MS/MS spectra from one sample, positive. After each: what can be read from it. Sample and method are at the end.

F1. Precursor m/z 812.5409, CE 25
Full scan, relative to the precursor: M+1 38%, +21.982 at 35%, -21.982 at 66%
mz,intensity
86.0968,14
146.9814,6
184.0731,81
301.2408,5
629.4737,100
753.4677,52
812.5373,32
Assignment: Tentatively the lipid PC 34:2;O2 (C42H80NO10P, [M+Na]+). Estimated probability 0.59. tR 3.8 min.
Peaks: m/z 812.5373 precursor | m/z 753.4677 C39H71NaO10P+ (loss of C3H9N) | m/z 629.4737 C37H66NaO6+ | m/z 146.9814 C2H5NaO4P+ | m/z 86.0968 C5H12N+

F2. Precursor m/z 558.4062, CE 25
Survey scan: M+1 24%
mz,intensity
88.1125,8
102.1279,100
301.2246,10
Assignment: By mass alone: 102.1279 C6H16N+, 88.1125 C5H14N+. Formula: undetermined. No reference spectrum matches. tR 3.8 min.

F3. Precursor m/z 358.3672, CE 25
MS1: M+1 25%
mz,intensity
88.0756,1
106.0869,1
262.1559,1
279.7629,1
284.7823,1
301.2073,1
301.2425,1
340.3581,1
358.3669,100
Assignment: Tentative composition C22H48NO2+. tR 3.8 min.

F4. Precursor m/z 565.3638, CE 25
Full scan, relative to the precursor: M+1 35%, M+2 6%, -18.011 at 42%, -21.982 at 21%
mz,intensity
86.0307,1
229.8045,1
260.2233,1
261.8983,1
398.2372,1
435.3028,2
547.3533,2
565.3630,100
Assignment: C29H54N2NaO5S+; most likely C29H54N2O5S as [M+Na]+. No structure assigned. Class: Fatty Acyls. Another ion of the same compound would help confirm this. Estimated probability 0.89. tR 3.8 min.
Peaks: m/z 565.3630 precursor | m/z 547.3533 C29H52N2NaO4S+ (loss of H2O) | m/z 435.3028 C23H44N2NaO2S+ | m/z 398.2372 C21H36NO4S+ | m/z 260.2233 C14H30NO3+

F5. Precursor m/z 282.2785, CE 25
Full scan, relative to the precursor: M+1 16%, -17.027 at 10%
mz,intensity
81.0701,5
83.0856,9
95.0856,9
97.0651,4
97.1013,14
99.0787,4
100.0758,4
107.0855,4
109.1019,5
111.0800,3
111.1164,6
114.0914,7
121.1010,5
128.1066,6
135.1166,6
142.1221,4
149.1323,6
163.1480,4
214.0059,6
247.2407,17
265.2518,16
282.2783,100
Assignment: The ion is C18H36NO+. Class: Fatty Acyls. Estimated probability 1.00. tR 3.8 min.
Peaks: m/z 282.2783 precursor | m/z 149.1323 C11H17+ | m/z 142.1221 C8H16NO+ | m/z 135.1166 C10H15+ | m/z 128.1066 C7H14NO+ | m/z 121.1010 C9H13+ | m/z 114.0914 C6H12NO+ | m/z 111.1164 C8H15+ | m/z 111.0800 C7H11O+ | m/z 109.1019 C8H13+ | m/z 107.0855 C8H11+ | m/z 100.0758 C5H10NO+ | m/z 97.1013 C7H13+ | m/z 97.0651 C6H9O+ | m/z 95.0856 C7H11+ | m/z 83.0856 C6H11+ | m/z 81.0701 C6H9+

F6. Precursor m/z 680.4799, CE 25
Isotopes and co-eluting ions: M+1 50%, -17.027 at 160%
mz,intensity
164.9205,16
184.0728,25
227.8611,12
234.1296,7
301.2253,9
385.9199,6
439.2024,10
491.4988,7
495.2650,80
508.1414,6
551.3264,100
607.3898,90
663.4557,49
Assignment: The ion is C42H67NO4P+. Class: Organic phosphoric acids and derivatives. Estimated probability 0.91. tR 3.9 min.
Peaks: m/z 663.4557 C42H64O4P+ (loss of NH3) | m/z 607.3898 C38H56O4P+ (loss of C4H11N) | m/z 495.2650 C30H40O4P+ | m/z 439.2024 C26H32O4P+ | m/z 184.0728 C5H15NO4P+

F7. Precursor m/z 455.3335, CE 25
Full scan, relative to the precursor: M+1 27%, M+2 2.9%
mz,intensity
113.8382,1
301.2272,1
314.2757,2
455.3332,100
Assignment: Tentative composition C24H48NaO6+. Another ion of the same compound would help confirm this. tR 3.9 min.

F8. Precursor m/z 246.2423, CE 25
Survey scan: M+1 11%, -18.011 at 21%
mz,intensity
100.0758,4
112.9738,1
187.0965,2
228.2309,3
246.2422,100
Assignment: The ion is C14H32NO2+. A better scan would help confirm this. tR 3.9 min.

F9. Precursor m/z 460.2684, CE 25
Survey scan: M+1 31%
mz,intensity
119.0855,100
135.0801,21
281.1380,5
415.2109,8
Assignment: Candidate ion formulas, none certain: C26H38NO6+ 0.89. Under C26H38NO6+: peaks explained: 415.2109 C24H31O6+, 281.1380 C15H21O5+, 135.0801 C9H11O+, 119.0855 C9H11+. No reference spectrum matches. tR 3.9 min.

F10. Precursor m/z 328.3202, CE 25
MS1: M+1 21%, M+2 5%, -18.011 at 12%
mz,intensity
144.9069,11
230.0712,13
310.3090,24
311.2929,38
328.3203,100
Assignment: The ion is C20H42NO2+. tR 3.9 min.

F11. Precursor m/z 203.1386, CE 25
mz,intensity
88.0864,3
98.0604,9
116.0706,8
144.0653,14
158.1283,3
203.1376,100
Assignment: Losses from the precursor: C3H9N to 144.0653. Candidate ion formulas, none certain: C9H19N2O3+ 0.55. Under C9H19N2O3+: main product ions: 144.0653 C6H10NO3+, 116.0706 C5H10NO2+, 98.0604 C5H8NO+. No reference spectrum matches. tR 3.9 min.

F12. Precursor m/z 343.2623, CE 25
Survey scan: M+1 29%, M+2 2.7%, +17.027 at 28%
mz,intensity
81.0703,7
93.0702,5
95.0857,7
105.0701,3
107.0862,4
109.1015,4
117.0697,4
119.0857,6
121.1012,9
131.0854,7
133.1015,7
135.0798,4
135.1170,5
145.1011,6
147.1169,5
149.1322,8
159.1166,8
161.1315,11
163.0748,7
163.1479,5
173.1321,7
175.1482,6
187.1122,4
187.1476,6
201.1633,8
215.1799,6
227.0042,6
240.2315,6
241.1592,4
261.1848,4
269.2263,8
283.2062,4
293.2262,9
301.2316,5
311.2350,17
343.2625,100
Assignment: The ion is C23H35O2+. Estimated probability 0.94. tR 3.9 min.
Peaks: m/z 343.2625 precursor | m/z 293.2262 C22H29+ (loss of CH6O2) | m/z 283.2062 C20H27O+ (loss of C3H8O) | m/z 269.2263 C20H29+ (loss of C3H6O2) | m/z 261.1848 C17H25O2+ (loss of C6H10) | m/z 241.1592 C17H21O+ | m/z 215.1799 C16H23+ | m/z 201.1633 C15H21+ | m/z 187.1476 C14H19+ | m/z 187.1122 C13H15O+ | m/z 175.1482 C13H19+ | m/z 173.1321 C13H17+ | m/z 163.1479 C12H19+ | m/z 163.0748 C10H11O2+ | m/z 159.1166 C12H15+ | m/z 149.1322 C11H17+ | m/z 147.1169 C11H15+ | m/z 145.1011 C11H13+ | m/z 135.1170 C10H15+ | m/z 135.0798 C9H11O+ | m/z 133.1015 C10H13+ | m/z 131.0854 C10H11+ | m/z 121.1012 C9H13+ | m/z 119.0857 C9H11+ | m/z 117.0697 C9H9+ | m/z 109.1015 C8H13+ | m/z 107.0862 C8H11+ | m/z 105.0701 C8H9+ | m/z 95.0857 C7H11+ | m/z 93.0702 C7H9+ | m/z 81.0703 C6H9+

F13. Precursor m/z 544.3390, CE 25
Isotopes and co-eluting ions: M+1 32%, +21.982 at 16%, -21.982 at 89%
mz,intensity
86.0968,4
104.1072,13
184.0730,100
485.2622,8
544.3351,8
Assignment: Probably LPC 20:4, C28H50NO7P, as [M+H]+. Estimated probability 0.89. tR 3.9 min.
Peaks: m/z 544.3351 precursor | m/z 184.0730 C5H15NO4P+ | m/z 104.1072 C5H14NO+ | m/z 86.0968 C5H12N+

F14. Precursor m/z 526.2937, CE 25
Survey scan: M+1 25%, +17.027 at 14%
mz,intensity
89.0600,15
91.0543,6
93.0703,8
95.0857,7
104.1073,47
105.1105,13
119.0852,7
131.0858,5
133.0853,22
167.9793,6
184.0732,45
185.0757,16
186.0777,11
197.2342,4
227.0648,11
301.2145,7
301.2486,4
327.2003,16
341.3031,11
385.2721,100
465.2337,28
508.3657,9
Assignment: Tentative composition C27H45NO7P+. tR 3.9 min.

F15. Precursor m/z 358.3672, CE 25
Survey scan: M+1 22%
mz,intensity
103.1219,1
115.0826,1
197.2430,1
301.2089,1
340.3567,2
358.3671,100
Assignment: The ion is C22H48NO2+. tR 4.0 min.

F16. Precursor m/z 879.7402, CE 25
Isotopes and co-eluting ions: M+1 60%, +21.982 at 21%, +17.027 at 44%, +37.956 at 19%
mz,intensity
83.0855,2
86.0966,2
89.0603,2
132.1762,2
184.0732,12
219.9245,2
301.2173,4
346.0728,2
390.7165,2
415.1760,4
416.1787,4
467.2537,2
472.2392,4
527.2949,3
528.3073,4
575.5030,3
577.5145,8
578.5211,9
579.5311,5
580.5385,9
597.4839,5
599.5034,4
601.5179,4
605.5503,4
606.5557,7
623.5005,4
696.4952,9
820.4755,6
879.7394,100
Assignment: By mass alone: 89.0603 C4H9O2+, 86.0966 C5H12N+, 83.0855 C6H11+. Often a marker: 89.0603 (polyethylene glycol unit); isomers are possible. Formula: undetermined. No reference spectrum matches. tR 4.0 min.

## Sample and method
MS platform: Thermo Q Exactive Plus Orbitrap
Run type: pooled QC
Method: positive mode, reversed phase C18
Run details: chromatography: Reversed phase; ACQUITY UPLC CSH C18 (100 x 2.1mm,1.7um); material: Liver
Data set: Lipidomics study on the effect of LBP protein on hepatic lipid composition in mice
